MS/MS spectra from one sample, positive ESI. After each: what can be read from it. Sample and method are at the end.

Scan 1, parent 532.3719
**WEAK (≤ 5 %)** 100.076, 101.061, 226.133, 283.180, 374.376, 528.468
**MEDIUM (5–25 %)** 87.045 [C4H7O2+], 140.070, 149.061, 161.135, 177.056, 209.083, 233.079, 447.353
**STRONG (25–60 %)** 133.088, 177.115 [C11H15NO+•]
**VERY STRONG (> 60 %)** 89.060 [C4H9O2+], 232.070
Call: Ion formula probably C24H54NO11+. A better scan would help confirm this. Observed at 180 s.

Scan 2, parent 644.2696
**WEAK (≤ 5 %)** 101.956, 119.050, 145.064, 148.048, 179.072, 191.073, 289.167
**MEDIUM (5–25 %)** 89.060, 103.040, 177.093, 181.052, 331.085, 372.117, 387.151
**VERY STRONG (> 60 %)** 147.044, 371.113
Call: Ion formula probably C36H39N2O9+. What was isolated is the M+1 isotope of that ion. Observed at 217 s.

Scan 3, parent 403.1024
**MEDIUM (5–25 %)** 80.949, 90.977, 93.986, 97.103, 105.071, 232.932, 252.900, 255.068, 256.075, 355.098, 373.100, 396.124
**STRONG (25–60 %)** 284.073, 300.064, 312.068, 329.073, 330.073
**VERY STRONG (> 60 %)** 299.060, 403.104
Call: Likely formula C20H18O9 ([M+H]+, ion C20H19O9+). Much of the strong signal is not assigned to this ion. Observed at 222 s.

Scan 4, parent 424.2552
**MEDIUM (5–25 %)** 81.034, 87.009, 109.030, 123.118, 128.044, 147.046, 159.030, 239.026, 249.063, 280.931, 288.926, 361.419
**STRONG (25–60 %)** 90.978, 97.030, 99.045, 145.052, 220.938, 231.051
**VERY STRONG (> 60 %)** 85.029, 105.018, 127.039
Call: Low-mass fragments fit 127.039 C6H7O3+, 105.018 C3H5O4+, 85.029 C4H5O2+. No confident formula. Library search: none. Observed at 253 s.

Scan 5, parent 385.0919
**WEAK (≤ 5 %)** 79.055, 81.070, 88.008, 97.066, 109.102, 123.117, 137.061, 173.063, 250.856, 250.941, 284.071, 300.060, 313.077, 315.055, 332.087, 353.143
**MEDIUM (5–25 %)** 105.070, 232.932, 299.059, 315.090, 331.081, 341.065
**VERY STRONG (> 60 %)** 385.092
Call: Low-mass fragments fit 123.117 C9H15+, 109.102 C8H13+, 105.070 C8H9+, 81.070 C6H9+, 79.055 C6H7+. Tentative formulas, best first: C18H17ClF3N2O2+ (score 0.20, explains 61%). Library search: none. Observed at 262 s.

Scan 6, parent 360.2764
**MEDIUM (5–25 %)** 81.071 [C6H9+], 85.029 [C4H5O2+], 93.070 [C7H9+], 95.087, 99.045 [C5H7O2+], 107.086 [C8H11+], 109.102, 117.072, 119.087, 121.103, 123.118 [C9H15+], 131.087, 133.102, 135.119, 137.098, 145.052, 149.134, 155.109, 159.118, 173.120, 177.129, 196.143, 275.204
**STRONG (25–60 %)** 99.081 [C6H11O+], 151.114, 195.138 [C12H19O2+ loss of C7H19NO3], 294.219 [C18H30O3+•]
**VERY STRONG (> 60 %)** 293.211 [C18H29O3+ loss of CH9NO2]
Call: Likely formula C19H34O5 ([M+NH4]+, ion C19H38NO5+). A better scan would help confirm this. Observed at 283 s.

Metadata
Sample origin: Zea mays
Instrument: Q-Exactive
Study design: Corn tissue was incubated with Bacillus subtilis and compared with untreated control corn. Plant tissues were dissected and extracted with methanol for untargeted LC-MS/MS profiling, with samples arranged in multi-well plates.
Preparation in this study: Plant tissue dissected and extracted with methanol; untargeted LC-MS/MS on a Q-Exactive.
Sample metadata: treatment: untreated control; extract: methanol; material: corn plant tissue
Title: Corn-Bacillus Interaction V
MassIVE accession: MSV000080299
